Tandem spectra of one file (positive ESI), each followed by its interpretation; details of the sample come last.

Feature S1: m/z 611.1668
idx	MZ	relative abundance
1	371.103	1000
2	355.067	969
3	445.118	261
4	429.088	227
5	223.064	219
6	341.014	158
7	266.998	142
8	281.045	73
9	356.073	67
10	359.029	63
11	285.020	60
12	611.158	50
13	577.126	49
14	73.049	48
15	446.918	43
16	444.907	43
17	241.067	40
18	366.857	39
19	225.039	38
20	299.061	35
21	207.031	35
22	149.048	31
Reads as siloxane background ion. Confidence 0.95. Observed at 4.0 min.

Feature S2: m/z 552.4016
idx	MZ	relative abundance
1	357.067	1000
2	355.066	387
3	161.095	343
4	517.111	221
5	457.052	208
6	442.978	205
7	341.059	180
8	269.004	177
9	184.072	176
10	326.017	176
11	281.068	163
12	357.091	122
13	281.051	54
Ion formula C28H59NO7P+; adduct and structure open. A better scan would help confirm this. Some main peaks are unassigned, so the spectrum may be mixed. Observed at 3.1 min.

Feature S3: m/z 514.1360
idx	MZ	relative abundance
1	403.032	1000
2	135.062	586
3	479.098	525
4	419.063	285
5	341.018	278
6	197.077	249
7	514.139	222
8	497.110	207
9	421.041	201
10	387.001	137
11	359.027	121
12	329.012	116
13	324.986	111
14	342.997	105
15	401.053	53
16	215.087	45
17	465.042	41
Losses from the precursor: NH3 to 497.110, H2O + NH3 to 479.098. Observed at 3.2 min.

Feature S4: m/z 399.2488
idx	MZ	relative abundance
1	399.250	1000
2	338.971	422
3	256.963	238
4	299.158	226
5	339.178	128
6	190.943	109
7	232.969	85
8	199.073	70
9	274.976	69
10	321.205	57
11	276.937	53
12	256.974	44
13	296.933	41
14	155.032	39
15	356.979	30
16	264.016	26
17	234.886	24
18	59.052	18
Tentative composition C18H40O7P+. Observed at 3.3 min.

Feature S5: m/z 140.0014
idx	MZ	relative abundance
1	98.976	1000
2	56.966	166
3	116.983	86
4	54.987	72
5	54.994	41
Reads as inorganic or metal-containing ion. Confidence 0.80. Observed at 3.4 min.

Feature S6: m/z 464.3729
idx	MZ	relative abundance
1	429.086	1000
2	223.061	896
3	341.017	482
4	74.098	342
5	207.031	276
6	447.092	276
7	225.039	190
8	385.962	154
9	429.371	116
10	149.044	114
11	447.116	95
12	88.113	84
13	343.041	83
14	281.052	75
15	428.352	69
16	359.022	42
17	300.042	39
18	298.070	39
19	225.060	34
Reads as siloxane background ion. Confidence 0.95. Observed at 3.5 min.

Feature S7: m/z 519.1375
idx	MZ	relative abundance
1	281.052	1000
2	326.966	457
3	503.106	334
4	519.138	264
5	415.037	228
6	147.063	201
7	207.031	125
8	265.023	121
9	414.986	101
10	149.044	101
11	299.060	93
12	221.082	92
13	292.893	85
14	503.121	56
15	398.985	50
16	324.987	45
Reads as siloxane background ion. Confidence 0.95. Observed at 3.1 min.

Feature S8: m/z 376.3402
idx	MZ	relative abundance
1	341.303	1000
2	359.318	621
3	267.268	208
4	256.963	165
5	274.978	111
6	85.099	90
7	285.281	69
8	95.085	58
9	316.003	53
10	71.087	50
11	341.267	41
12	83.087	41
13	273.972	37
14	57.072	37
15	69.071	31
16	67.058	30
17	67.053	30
C21H46NO4+; most likely C21H42O4 as [M+NH4]+. No structure assigned. Class: Glycerolipids. Confidence 0.97. Observed at 3.8 min.
Peak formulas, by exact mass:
95.085 = C7H11+
267.268 = C18H35O+
285.281 = C18H37O2+ loss of C3H9NO2
341.303 = C21H41O3+ loss of H2O + NH3
359.318 = C21H43O4+ loss of NH3

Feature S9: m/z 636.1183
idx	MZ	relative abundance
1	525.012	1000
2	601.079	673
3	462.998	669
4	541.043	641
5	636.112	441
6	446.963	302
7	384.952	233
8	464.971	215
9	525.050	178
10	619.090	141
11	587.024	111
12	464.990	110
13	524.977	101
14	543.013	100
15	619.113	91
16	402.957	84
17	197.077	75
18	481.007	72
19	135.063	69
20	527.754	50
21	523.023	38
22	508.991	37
Losses from the precursor: NH3 to 619.090, H2O + NH3 to 601.079. Observed at 3.4 min.

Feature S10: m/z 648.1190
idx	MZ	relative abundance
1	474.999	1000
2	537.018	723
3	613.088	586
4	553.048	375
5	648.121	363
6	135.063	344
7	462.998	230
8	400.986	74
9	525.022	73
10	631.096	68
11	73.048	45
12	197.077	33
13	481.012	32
Unknown. Observed at 3.9 min.

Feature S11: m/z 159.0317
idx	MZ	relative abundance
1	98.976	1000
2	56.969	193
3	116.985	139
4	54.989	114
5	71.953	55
Reads as inorganic or metal-containing ion. Confidence 0.80. Observed at 3.4 min.

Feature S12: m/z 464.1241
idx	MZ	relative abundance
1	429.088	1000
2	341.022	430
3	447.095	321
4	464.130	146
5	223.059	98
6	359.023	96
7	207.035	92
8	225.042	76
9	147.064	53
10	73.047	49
Reads as siloxane background ion. Confidence 0.95. Observed at 3.7 min.

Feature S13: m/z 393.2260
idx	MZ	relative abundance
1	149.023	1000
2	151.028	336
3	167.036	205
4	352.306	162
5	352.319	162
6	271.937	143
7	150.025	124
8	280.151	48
Tentative composition C22H33O6+. Observed at 3.3 min.

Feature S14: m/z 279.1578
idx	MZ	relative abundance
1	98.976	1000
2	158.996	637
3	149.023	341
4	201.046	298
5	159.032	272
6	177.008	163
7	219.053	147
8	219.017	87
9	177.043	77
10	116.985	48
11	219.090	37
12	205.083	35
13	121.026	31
Reads as calcium adduct ion (CaC10H27N2O4+). Confidence 0.73. Observed at 3.3 min.

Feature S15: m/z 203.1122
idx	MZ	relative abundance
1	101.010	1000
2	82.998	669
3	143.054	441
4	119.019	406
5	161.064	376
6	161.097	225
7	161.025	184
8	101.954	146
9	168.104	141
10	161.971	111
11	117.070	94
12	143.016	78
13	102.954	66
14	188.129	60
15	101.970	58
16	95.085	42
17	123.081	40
Losses from the precursor: C3H6 to 161.064. Observed at 3.4 min.

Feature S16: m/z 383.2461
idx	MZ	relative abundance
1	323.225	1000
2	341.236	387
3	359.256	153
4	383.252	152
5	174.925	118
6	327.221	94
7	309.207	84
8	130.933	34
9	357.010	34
Losses from the precursor: C2H2O to 341.236, C2H4O2 to 323.225. Observed at 3.3 min.

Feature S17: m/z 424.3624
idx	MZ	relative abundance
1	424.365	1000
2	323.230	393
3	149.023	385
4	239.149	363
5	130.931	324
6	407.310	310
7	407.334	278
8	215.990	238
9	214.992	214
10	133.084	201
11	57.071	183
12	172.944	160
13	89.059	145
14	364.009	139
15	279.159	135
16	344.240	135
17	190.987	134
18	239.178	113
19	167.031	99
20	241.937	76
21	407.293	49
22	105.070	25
Tentative composition C22H50NO6+. Observed at 3.4 min.

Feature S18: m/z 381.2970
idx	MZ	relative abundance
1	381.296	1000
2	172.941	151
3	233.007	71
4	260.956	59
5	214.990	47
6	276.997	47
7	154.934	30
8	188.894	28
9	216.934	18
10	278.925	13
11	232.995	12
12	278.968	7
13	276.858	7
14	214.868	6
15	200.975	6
Ion formula C21H42NaO4+; adduct and structure open. This ion alone may not settle the call. Observed at 3.8 min.

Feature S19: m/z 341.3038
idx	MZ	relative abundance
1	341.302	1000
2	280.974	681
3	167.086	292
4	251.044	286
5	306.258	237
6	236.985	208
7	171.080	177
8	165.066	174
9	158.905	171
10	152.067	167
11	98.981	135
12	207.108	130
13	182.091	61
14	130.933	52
Ion formula C21H41O3+; adduct and structure open. A better scan would help confirm this. Observed at 3.8 min.

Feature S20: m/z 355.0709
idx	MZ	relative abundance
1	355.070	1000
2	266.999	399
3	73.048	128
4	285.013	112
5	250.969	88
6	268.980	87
Reads as siloxane background ion. Confidence 0.95. Observed at 4.0 min.

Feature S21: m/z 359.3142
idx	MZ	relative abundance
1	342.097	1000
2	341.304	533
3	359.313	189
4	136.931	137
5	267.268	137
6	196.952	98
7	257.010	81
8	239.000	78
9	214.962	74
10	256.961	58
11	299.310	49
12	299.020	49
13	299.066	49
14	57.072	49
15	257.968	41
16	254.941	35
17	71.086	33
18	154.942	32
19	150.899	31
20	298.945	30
Ion formula C21H43O4+; adduct and structure open. Some main peaks are unassigned, so the spectrum may be mixed. Observed at 3.8 min.

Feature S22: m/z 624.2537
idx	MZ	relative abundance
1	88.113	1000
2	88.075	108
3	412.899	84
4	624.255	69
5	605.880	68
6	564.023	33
Small ions: 88.113 C5H14N+, 88.075 C4H10NO+. Observed at 3.1 min.

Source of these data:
Study design: Plasma lipidomics of patients with metabolic syndrome across several clinic visits, compared with control subjects. Pooled plasma, experiment pools and lipid standards serve as quality controls.
Run type: pooled QC
Data set: Metabolomics Workbench ST000663 - GNPS - Metabolic Syndrome Plasma Lipidomics
